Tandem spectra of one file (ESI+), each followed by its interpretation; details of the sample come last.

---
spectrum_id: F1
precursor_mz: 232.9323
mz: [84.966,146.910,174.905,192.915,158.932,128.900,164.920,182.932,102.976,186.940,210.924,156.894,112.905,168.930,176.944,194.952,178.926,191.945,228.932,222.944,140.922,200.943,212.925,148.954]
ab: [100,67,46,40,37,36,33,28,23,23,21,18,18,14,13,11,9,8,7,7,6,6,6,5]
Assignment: Reads as inorganic or metal-containing ion. Retention 746 s.

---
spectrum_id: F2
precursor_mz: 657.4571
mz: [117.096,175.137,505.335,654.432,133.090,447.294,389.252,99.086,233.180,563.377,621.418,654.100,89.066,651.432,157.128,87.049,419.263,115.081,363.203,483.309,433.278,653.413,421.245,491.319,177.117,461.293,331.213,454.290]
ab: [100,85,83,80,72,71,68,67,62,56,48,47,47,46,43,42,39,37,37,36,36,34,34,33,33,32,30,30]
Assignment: Tentative composition C34H66NaO10+. This spectrum alone may not be enough to confirm it. Much of the strong signal is not assigned to this ion. Retention 573 s.

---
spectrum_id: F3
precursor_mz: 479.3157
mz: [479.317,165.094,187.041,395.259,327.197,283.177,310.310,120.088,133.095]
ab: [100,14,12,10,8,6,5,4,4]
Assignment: Tentative composition C29H44NaO4+. Retention 457 s.

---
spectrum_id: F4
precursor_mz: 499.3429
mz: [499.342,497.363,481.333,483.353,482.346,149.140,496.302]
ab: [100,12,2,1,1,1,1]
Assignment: Tentative composition C29H48NaO5+. A better scan would help confirm this. Retention 479 s.

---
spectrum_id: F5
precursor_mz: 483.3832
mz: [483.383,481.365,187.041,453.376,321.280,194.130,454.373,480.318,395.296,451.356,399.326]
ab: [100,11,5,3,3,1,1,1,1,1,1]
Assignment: Tentative composition C30H52NaO3+. A better scan would help confirm this. Retention 484 s.

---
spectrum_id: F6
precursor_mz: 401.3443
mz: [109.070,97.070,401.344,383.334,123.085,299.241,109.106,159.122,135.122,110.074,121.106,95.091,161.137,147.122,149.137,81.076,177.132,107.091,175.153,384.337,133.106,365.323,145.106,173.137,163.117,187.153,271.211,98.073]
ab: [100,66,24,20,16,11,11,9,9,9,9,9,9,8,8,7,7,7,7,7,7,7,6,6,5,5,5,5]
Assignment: C27H45O2+; most likely C27H44O2 as [M+H]+. No structure assigned. Much of the strong signal is not assigned to this ion. Retention 487 s.

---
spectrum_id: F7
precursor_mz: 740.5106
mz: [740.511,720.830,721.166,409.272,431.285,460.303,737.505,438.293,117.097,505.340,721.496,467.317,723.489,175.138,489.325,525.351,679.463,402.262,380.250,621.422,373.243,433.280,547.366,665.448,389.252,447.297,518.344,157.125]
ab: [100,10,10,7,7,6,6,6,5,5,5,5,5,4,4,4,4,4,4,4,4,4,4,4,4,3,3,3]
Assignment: Losses from the precursor: NH3 to 723.489. Small ions: 157.125 C9H17O2+. Retention 692 s.

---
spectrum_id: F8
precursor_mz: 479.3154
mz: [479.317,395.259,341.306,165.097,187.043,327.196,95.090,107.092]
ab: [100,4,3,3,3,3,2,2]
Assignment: Tentative composition C29H44NaO4+. A better scan would help confirm this. Retention 463 s.

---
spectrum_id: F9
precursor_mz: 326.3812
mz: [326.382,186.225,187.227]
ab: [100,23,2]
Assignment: Ion formula C22H48N+; adduct and structure open. A better scan would help confirm this. Retention 453 s.

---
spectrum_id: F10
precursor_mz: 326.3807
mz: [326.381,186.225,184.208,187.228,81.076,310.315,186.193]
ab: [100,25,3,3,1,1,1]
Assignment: Tentative composition C22H48N+. A better scan would help confirm this. Retention 451 s.

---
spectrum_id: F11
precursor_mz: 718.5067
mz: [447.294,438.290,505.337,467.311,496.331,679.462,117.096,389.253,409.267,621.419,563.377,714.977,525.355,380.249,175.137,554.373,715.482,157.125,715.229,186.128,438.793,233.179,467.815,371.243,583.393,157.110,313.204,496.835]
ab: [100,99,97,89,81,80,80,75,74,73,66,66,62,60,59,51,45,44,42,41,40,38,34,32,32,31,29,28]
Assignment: Small ions: 157.125 C9H17O2+. Ranked ion formulas (unconfirmed): C38H73NO9P+, score 0.22. Retention 705 s.

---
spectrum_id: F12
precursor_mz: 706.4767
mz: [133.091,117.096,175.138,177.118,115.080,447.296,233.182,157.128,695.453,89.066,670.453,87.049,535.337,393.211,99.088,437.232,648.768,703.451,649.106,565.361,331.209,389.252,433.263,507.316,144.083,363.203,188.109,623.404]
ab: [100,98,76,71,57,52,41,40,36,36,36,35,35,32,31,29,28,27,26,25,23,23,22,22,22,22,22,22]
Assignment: Losses from the precursor: 2 H2O to 670.453. Small ions: 144.083 C10H10N+. Retention 540 s.

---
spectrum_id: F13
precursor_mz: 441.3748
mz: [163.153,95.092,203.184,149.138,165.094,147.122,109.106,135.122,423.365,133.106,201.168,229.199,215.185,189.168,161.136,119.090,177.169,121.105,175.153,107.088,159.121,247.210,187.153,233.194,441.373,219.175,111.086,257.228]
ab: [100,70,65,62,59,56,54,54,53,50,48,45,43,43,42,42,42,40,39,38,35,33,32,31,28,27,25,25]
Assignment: Ion formula C30H49O2+; adduct and structure open. A better scan would help confirm this. Much of the strong signal is not assigned to this ion. Retention 454 s.

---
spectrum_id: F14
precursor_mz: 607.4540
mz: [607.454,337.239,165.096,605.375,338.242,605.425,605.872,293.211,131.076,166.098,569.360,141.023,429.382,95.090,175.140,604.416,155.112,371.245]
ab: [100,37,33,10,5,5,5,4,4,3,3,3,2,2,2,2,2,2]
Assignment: Tentative composition C34H64NaO7+. A better scan would help confirm this. Retention 450 s.

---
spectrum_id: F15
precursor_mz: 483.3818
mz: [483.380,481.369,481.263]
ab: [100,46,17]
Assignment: Tentative composition C30H52NaO3+. A better scan would help confirm this. Retention 491 s.

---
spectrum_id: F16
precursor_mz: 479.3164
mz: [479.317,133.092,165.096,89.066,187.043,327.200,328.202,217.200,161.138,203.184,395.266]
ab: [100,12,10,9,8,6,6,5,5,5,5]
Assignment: Tentative composition C29H44NaO4+. A better scan would help confirm this. Retention 458 s.

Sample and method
Organism or sample type: Mus musculus
Acquired on: impact
Infection phase: post
Material: feces
Time: day 10 post-infection
Health: healthy
Treatment: uninfected control
Method: LC-MS C18 positive ESI, maXis Impact
Extract: 50% methanol
Latitude and longitude as deposited: 32.84 N, 117.26 W
